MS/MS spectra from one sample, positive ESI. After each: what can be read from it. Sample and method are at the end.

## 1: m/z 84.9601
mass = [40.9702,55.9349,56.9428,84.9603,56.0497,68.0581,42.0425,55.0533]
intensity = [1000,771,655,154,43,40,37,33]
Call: Likely inorganic or metal-containing ion.

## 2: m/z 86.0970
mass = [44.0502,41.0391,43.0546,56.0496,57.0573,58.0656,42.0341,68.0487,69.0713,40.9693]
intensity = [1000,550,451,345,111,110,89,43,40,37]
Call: Precursor loses C2H4 to 58.0656, C3H6 to 44.0502, C2H7N to 41.0391. Low-mass fragments fit 58.0656 C3H8N+, 56.0496 C3H6N+, 43.0546 C3H7+, 42.0341 C2H4N+, 41.0391 C3H5+. No formula scored well. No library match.

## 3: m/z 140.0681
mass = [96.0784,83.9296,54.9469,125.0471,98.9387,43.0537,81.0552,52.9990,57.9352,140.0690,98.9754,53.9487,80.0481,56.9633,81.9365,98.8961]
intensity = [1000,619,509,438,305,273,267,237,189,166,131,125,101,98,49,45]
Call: Best ion formula, uncertain: C5H11NNaO2+. The call may need more than this one scan. Some main peaks are unassigned, so the spectrum may be mixed.

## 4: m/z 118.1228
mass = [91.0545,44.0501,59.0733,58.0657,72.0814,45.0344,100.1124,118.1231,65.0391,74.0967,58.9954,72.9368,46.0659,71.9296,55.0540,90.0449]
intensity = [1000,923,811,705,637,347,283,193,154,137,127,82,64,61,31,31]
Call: [M+H]+ of C6H15NO, probably N,N-Diethylethanolamine, CCN(CC)CCO. Class: Organonitrogen compounds.
Peak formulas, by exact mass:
118.1231: precursor
100.1124: C6H14N+ (H2O lost)
74.0967: C4H12N+ (C2H4O lost)
72.0814: C4H10N+ (C2H6O lost)
58.0657: C3H8N+ (C3H8O lost)
46.0659: C2H8N+ (C4H8O lost)
45.0344: C2H5O+ (C4H11N lost)
44.0501: C2H6N+ (C4H10O lost)
Structure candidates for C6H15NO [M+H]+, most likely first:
N,N-Diethylethanolamine, CCN(CC)CCO (77%)
none of these (23%)

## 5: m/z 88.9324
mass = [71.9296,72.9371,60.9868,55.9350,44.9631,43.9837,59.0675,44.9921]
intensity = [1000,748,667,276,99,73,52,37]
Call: Likely inorganic or metal-containing ion.

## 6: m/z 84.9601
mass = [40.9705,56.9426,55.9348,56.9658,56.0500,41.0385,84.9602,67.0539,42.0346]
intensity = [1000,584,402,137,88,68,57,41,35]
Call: Likely inorganic or metal-containing ion.

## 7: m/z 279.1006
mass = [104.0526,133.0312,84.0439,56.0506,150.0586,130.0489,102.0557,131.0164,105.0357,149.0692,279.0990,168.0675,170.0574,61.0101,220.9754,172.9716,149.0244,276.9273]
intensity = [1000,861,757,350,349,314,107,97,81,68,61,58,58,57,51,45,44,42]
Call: [M+H]+ of C10H18N2O5S, probably gamma-Glutamylmethionine, CSCCC(NC(=O)CCC(N)C(=O)O)C(=O)O.
Peak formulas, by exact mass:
279.0990: precursor
150.0586: C5H12NO2S+ (C5H7NO3 lost)
133.0312: C5H9O2S+ (C5H10N2O3 lost)
131.0164: C5H7O2S+ (C5H12N2O3 lost)
130.0489: C5H8NO3+ (C5H11NO2S lost)
104.0526: C4H10NS+ (C6H9NO5 lost)
102.0557: C4H8NO2+ (C6H11NO3S lost)
84.0439: C4H6NO+ (C6H13NO4S lost)
61.0101: C2H5S+
Structure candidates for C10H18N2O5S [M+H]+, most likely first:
gamma-Glutamylmethionine, CSCCC(NC(=O)CCC(N)C(=O)O)C(=O)O (79%)
none of these (21%)

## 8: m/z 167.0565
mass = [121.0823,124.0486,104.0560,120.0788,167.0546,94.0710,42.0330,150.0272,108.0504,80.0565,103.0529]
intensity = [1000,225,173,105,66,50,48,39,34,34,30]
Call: Ion formula C6H7N4O2+; adduct and structure open. This scan alone may not settle the call. Some main peaks are unassigned, so the spectrum may be mixed.

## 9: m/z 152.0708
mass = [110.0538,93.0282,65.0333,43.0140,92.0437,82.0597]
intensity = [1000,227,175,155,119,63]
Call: Ion formula C8H10NO2+; adduct and structure open. Some main peaks are unassigned, so the spectrum may be mixed.

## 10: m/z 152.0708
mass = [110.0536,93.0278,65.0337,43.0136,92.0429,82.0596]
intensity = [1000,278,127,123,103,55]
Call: Ion formula C8H10NO2+; adduct and structure open. Some main peaks are unassigned, so the spectrum may be mixed.

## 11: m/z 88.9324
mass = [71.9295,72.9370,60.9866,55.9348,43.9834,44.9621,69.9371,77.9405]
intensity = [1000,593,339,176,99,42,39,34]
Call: Likely inorganic or metal-containing ion.

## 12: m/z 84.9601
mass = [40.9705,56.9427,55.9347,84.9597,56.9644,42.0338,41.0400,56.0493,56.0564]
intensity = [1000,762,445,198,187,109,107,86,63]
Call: Likely inorganic or metal-containing ion.

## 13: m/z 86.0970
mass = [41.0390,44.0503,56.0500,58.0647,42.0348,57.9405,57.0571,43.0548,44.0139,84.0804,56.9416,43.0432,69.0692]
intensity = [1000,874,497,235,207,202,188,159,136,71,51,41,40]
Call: Precursor loses C2H4 to 58.0647, C3H6 to 44.0503, C2H7N to 41.0390. Low-mass fragments fit 84.0804 C5H10N+, 58.0647 C3H8N+, 56.0500 C3H6N+, 43.0548 C3H7+, 41.0390 C3H5+. No formula scored well. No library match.

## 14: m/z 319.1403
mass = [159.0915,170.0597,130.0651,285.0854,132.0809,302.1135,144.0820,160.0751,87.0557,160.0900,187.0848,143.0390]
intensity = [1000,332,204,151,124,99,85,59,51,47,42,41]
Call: Likely Trp-Asn, NC(=O)CC(NC(=O)C(N)Cc1c[nH]c2ccccc12)C(=O)O or a close isomer (C15H18N4O4, [M+H]+). Class: Carboxylic acids and derivatives.
Peak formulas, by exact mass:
302.1135: C15H16N3O4+ (NH3 lost)
170.0597: C11H8NO+ (C4H11N3O3 lost)
160.0751: C10H10NO+ (C5H9N3O3 lost)
159.0915: C10H11N2+ (C5H8N2O4 lost)
132.0809: C9H10N+ (C6H9N3O4 lost)
130.0651: C9H8N+ (C6H11N3O4 lost)
87.0557: C3H7N2O+
Structure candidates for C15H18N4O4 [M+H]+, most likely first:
Trp-Asn, NC(=O)CC(NC(=O)C(N)Cc1c[nH]c2ccccc12)C(=O)O (77%)
none of these (23%)

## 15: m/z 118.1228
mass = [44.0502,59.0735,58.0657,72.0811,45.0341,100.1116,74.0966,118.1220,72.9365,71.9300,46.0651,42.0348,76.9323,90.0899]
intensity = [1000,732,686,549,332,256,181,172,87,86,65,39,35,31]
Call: [M+H]+ of C6H15NO, probably N,N-Diethylethanolamine, CCN(CC)CCO. Class: Organonitrogen compounds.
Peak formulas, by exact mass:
118.1220: precursor
100.1116: C6H14N+ (H2O lost)
74.0966: C4H12N+ (C2H4O lost)
72.0811: C4H10N+ (C2H6O lost)
58.0657: C3H8N+ (C3H8O lost)
46.0651: C2H8N+ (C4H8O lost)
45.0341: C2H5O+ (C4H11N lost)
44.0502: C2H6N+ (C4H10O lost)
Structure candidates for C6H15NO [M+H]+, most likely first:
N,N-Diethylethanolamine, CCN(CC)CCO (80%)
none of these (20%)

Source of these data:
Source: Homo sapiens
Acquired on: 6545 Q-TOF LC/MS
Run details: dose: 20 uL injection
Project: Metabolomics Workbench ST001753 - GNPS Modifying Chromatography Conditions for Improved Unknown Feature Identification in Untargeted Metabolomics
